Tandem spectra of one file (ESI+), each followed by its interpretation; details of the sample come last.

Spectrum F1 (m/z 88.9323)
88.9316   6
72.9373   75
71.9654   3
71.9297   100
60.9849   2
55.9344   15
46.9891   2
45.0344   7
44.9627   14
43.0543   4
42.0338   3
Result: Reads as inorganic or metal-containing ion. Estimated probability 0.80.

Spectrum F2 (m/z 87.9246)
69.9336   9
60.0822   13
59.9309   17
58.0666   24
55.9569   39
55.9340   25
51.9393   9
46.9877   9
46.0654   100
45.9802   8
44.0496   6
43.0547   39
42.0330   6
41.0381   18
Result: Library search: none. No confident formula.

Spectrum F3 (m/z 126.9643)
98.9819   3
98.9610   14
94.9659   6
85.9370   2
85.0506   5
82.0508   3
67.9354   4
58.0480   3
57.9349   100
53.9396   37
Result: Reads as inorganic or metal-containing ion. Estimated probability 0.80.

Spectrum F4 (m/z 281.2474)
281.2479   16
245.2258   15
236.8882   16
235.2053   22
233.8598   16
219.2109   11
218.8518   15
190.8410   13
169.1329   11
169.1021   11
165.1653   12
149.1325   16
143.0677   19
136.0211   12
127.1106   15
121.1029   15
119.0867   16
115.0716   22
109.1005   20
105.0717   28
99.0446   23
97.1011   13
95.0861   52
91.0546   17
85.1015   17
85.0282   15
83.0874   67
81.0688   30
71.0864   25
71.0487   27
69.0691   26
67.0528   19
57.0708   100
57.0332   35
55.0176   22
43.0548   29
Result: Likely formula C18H32O2 ([M+H]+, ion C18H33O2+). Estimated probability 0.85.
Peak formulas, by exact mass: m/z 281.2479 C18H33O2+ precursor; m/z 245.2258 C18H29+ (2 H2O lost); m/z 235.2053 C16H27O+ (C2H6O lost); m/z 219.2109 C16H27+ (C2H6O2 lost); m/z 149.1325 C11H17+ (C7H16O2 lost); m/z 127.1106 C8H15O+ (C10H18O lost); m/z 109.1005 C8H13+ (C10H20O2 lost); m/z 99.0446 C5H7O2+ (C13H26 lost); m/z 97.1011 C7H13+ (C11H20O2 lost); m/z 95.0861 C7H11+ (C11H22O2 lost); m/z 91.0546 C7H7+ (C11H26O2 lost); m/z 85.1015 C6H13+ (C12H20O2 lost); m/z 85.0282 C4H5O2+ (C14H28 lost); m/z 81.0688 C6H9+; m/z 71.0864 C5H11+; m/z 71.0487 C4H7O+; m/z 69.0691 C5H9+; m/z 57.0332 C3H5O+; m/z 55.0176 C3H3O+; m/z 43.0548 C3H7+

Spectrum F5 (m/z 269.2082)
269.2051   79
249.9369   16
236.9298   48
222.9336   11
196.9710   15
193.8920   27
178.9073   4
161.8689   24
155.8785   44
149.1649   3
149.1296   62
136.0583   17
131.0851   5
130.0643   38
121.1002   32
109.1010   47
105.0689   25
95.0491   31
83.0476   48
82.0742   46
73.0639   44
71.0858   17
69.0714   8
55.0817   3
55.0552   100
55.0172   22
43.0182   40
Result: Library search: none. No confident formula. Small ions: 121.1002 C9H13+, 71.0858 C5H11+, 55.0172 C3H3O+, 43.0182 C2H3O+.

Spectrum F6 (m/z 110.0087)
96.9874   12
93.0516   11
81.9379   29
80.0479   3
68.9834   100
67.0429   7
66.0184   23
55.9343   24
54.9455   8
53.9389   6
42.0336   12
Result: Reads as inorganic or metal-containing ion. Estimated probability 0.80.

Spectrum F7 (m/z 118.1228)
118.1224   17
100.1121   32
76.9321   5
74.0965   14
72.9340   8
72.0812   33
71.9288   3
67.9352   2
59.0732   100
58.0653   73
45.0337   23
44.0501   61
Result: [M+H]+ of C6H15NO, probably N,N-Diethylethanolamine, CCN(CC)CCO. Estimated probability 0.80.
Structure candidates for C6H15NO [M+H]+, most likely first: N,N-Diethylethanolamine, CCN(CC)CCO (80%); none of these (20%)
Peak formulas, by exact mass: m/z 118.1224 C6H16NO+ precursor; m/z 100.1121 C6H14N+ (H2O lost); m/z 74.0965 C4H12N+ (C2H4O lost); m/z 72.0812 C4H10N+ (C2H6O lost); m/z 58.0653 C3H8N+ (C3H8O lost); m/z 45.0337 C2H5O+ (C4H11N lost); m/z 44.0501 C2H6N+ (C4H10O lost)

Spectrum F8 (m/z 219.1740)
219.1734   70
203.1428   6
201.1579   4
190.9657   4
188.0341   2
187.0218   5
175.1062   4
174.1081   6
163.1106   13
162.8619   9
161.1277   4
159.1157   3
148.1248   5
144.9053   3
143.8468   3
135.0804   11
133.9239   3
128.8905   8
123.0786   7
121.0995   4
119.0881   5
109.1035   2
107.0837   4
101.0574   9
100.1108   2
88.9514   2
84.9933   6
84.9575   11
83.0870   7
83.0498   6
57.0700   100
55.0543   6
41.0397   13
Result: Likely formula C15H22O ([M+H]+, ion C15H23O+). Estimated probability 0.82.
Peak formulas, by exact mass: m/z 219.1734 C15H23O+ precursor; m/z 203.1428 C14H19O+ (CH4 lost); m/z 163.1106 C11H15O+ (C4H8 lost); m/z 135.0804 C9H11O+ (C6H12 lost); m/z 83.0498 C5H7O+ (C10H16 lost); m/z 57.0700 C4H9+ (C11H14O lost); m/z 55.0543 C4H7+ (C11H16O lost)

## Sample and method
Sample origin: Homo sapiens
Mass spectrometer: 6545 Q-TOF LC/MS
Study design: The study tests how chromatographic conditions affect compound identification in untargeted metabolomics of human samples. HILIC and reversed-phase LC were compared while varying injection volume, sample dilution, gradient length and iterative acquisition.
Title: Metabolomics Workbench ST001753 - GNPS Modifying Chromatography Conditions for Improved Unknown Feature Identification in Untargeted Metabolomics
